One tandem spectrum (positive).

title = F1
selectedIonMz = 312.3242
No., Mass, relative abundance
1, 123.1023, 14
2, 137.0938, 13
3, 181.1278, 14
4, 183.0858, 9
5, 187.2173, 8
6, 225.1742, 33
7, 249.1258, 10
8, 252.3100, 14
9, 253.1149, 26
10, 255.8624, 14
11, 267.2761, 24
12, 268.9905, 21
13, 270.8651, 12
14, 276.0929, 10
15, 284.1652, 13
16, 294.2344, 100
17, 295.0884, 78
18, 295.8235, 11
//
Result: Best ion formula, uncertain: C20H42NO+. Some main peaks are unassigned, so the spectrum may be mixed. Eluted at 1.6 min.

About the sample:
Species: Homo sapiens
Instrument: LTQ Orbitrap Velos
Study design: Primary human microvascular endothelial cells were infected with icMERS-CoV or mock-treated, and lipids were profiled over a 0 to 48 h time course. The design compares infected cells with time-matched mock controls to capture the host lipidome response.
Sample: treatment: icMERS-CoV infection; extract: MPLEx chloroform phase (lipids); time: 48 h; material: primary human microvascular endothelial cells; method: lipidomics, positive mode, HSS T3 column, LTQ Orbitrap Velos
Study: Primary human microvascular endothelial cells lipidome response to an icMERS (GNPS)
Keywords: omics, lipidomics, MERS-CoV
